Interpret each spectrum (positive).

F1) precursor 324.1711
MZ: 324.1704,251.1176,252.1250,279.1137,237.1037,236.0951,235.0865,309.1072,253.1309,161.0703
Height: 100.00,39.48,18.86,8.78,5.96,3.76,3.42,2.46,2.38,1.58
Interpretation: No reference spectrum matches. Formula candidates: C19H22N3O2+ (40% of fragment height). Neutral losses: C2H7N to 279.1137. Observed at 2.6 min.

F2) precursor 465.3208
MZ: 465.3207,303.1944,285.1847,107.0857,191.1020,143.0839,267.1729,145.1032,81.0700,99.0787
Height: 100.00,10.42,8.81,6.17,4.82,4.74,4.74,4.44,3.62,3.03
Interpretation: The ion is C27H45O6+. This scan alone may not settle the call. Observed at 2.6 min.

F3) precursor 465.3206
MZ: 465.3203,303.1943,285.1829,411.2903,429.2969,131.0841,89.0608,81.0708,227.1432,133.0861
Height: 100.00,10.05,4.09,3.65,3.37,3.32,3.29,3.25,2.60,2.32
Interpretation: Fragments: 429.2969 C27H41O4+, 303.1943 C19H27O3+, 227.1432 C16H19O+. The ion is C27H45O6+. Observed at 2.6 min.

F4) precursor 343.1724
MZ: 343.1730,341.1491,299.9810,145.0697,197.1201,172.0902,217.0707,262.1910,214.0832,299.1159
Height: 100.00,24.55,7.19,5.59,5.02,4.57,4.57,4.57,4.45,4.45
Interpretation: Ion formula probably C15H28NaO7+. Another ion of the same compound would help confirm this. Observed at 2.6 min.

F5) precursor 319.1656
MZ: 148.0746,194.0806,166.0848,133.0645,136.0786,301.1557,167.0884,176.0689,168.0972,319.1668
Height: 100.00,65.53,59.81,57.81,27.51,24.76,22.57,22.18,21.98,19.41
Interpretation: C17H23N2O4+; most likely C17H22N2O4 as [M+H]+. No structure assigned. This scan alone may not settle the call. Observed at 2.7 min.
Structure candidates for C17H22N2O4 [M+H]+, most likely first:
0.17 CCc1c(Cc2[nH]c(C(=O)O)c(C)c2CC)[nH]c(C(=O)O)c1C
0.83 other

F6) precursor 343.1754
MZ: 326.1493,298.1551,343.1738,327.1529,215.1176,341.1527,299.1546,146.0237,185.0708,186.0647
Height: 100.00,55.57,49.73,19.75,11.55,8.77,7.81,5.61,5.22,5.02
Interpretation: [M+H]+ of C18H22N4O3; a weak lead is Polonimide C, CC(C)CC1NC(=O)C(CCC(N)=O)n2c1nc1ccccc1c2=O or something close to it. Observed at 2.7 min.
Structure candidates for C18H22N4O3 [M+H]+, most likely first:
0.41 Polonimide C, CC(C)CC1NC(=O)C(CCC(N)=O)n2c1nc1ccccc1c2=O
0.21 CCC(C)C1NC(=O)C(CCC(N)=O)n2c1nc1ccccc1c2=O
0.38 other

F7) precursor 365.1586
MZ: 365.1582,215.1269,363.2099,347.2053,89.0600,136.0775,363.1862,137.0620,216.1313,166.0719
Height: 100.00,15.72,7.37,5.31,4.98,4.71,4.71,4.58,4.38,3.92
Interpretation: Ion formula probably C18H22N4NaO3+. Another ion of the same compound would help confirm this. Observed at 2.7 min.

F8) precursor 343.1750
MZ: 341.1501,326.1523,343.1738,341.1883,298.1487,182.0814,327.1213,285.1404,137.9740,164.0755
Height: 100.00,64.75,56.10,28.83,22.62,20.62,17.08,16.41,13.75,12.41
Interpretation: Ion formula probably C18H23N4O3+. This scan alone may not settle the call. Much of the strong signal is not assigned to this ion. Observed at 2.7 min.

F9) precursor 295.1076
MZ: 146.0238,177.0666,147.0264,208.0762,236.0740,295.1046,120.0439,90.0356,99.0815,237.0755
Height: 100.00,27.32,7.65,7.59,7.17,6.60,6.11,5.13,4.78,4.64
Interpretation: [M+H]+ of C17H14N2O3, probably cyclopenin, CN1C(=O)c2ccccc2N=C(O)C12OC2c1ccccc1. This scan alone may not settle the call. Observed at 2.8 min.
Structure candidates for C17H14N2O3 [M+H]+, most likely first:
0.76 cyclopenin, CN1C(=O)c2ccccc2N=C(O)C12OC2c1ccccc1
0.24 other

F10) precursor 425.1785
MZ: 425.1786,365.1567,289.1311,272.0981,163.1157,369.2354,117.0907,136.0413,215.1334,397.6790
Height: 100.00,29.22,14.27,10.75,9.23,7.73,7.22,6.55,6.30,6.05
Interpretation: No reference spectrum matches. No confident formula. Neutral losses: C2H4O2 to 365.1567. By mass alone: 117.0907 C6H13O2+. Observed at 2.8 min.

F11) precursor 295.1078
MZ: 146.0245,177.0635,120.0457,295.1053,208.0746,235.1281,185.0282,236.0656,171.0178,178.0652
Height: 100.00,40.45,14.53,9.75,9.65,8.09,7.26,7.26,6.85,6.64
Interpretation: Ion formula probably C17H15N2O3+. Observed at 2.8 min.

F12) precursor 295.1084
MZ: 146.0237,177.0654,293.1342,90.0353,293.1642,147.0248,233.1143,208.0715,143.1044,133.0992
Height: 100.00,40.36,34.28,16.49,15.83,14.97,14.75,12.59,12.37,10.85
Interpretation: Ion formula probably C17H15N2O3+. This scan alone may not settle the call. Observed at 2.9 min.

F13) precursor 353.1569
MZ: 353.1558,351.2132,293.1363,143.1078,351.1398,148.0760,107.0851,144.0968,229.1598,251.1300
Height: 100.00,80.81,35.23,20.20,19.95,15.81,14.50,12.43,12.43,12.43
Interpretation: Ion formula probably C16H26NaO7+. This scan alone may not settle the call. Observed at 2.9 min.

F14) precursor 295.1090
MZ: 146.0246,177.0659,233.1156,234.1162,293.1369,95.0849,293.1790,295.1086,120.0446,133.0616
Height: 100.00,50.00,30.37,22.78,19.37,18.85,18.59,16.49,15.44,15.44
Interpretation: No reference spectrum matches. No confident formula. By mass alone: 95.0849 C7H11+. Observed at 2.9 min.

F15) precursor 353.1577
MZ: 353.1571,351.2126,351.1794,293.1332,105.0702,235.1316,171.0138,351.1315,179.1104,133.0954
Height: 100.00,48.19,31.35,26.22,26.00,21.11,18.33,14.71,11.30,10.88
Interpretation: Ion formula probably C16H26NaO7+. This scan alone may not settle the call. Observed at 2.9 min.

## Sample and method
Species: Homo sapiens
Mass spectrometer: maXis
Extract: 90% ethanol-water
Material: feces (swab extract)
Data set: AMG Veg 500 09222016
Tags: fecal, American Gut, plant eaters
MassIVE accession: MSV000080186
